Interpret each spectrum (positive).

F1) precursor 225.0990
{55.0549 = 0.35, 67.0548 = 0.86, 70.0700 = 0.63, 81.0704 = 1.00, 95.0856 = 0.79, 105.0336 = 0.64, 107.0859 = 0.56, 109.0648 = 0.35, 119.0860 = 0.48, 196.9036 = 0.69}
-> Small ions: 119.0860 C9H11+, 107.0859 C8H11+, 95.0856 C7H11+, 81.0704 C6H9+, 67.0548 C5H7+, 55.0549 C4H7+. Ranked ion formulas (unconfirmed): C9H13N4O3+, score 0.13. Observed at 2.9 min.

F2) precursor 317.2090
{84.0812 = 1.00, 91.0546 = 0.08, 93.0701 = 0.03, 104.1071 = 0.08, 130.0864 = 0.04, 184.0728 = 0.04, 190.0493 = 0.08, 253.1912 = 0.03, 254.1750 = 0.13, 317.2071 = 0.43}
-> Ion C15H29N2O5+, likely [M+H]+ of C15H28N2O5; structure open. Class: Carboxylic acids and derivatives. Estimated probability 0.70. Observed at 2.9 min.
Ranked candidates for C15H28N2O5 [M+H]+: 9-[[(5S)-5-amino-5-carboxypentyl]amino]-9-oxononanoic acid, NC(CCCCNC(=O)CCCCCCCC(=O)O)C(=O)O (34%); 9-[[(1S)-5-amino-1-carboxypentyl]amino]-9-oxononanoic acid, NCCCCC(NC(=O)CCCCCCCC(=O)O)C(=O)O (in silico) (8%); other (58%)
Annotated peaks: 317.2071: precursor; 254.1750: C14H24NO3+ loss of CH5NO2; 104.1071: C5H14NO+; 91.0546: C7H7+; 84.0812: C5H10N+

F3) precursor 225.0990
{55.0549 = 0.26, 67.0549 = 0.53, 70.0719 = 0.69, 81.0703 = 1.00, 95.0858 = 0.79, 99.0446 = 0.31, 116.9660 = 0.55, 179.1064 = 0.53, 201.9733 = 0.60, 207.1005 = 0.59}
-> Small ions: 95.0858 C7H11+, 81.0703 C6H9+, 67.0549 C5H7+, 55.0549 C4H7+. Observed at 2.9 min.

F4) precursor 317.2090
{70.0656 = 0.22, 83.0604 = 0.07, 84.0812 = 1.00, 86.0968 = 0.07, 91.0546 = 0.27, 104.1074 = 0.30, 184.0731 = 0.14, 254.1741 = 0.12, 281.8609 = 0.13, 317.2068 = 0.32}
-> Ion formula probably C15H29N2O5+. Estimated probability 0.83. Observed at 2.9 min.
Ranked candidates for C15H28N2O5 [M+H]+: 9-[[(5S)-5-amino-5-carboxypentyl]amino]-9-oxononanoic acid, NC(CCCCNC(=O)CCCCCCCC(=O)O)C(=O)O (34%); 9-[[(1S)-5-amino-1-carboxypentyl]amino]-9-oxononanoic acid, NCCCCC(NC(=O)CCCCCCCC(=O)O)C(=O)O (in silico) (8%); other (58%)
Annotated peaks: 317.2068: precursor; 254.1741: C14H24NO3+ loss of CH5NO2; 104.1074: C5H14NO+; 91.0546: C7H7+; 86.0968: C5H12N+; 84.0812: C5H10N+; 83.0604: C4H7N2+; 70.0656: C4H8N+

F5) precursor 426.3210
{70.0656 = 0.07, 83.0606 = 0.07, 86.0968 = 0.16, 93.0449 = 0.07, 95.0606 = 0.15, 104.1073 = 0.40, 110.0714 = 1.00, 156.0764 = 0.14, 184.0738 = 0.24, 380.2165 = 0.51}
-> Small ions: 104.1073 C5H14NO+, 95.0606 C5H7N2+, 86.0968 C5H12N+, 83.0606 C4H7N2+, 70.0656 C4H8N+. Observed at 2.9 min.

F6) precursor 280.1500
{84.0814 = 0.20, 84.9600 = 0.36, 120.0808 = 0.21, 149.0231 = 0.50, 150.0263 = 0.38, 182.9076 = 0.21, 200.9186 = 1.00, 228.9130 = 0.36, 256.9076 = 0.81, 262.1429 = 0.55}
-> Likely inorganic or metal-containing ion. This scan alone may not settle the call. Estimated probability 0.78. Observed at 2.9 min.

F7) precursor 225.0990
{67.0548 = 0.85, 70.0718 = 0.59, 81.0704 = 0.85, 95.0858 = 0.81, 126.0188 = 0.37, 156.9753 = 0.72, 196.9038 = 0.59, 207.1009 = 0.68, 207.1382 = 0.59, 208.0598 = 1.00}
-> Small ions: 126.0188 C5H4NO3+, 95.0858 C7H11+, 81.0704 C6H9+, 67.0548 C5H7+. Observed at 2.9 min.

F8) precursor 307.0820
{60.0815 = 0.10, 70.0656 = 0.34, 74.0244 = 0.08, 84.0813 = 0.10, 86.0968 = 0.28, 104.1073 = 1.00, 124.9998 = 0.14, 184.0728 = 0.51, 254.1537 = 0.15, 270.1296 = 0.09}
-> Small ions: 104.1073 C5H14NO+, 86.0968 C5H12N+, 84.0813 C5H10N+, 74.0244 C2H4NO2+, 70.0656 C4H8N+, 60.0815 C3H10N+. Observed at 2.9 min.

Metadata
Species: Papio
Acquired on: Q Exactive
Preparation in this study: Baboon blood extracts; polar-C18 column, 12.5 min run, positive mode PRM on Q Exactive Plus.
Material: blood
Method: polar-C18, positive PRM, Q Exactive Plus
Project: Massive UTEP BB Pos PRM 04192019
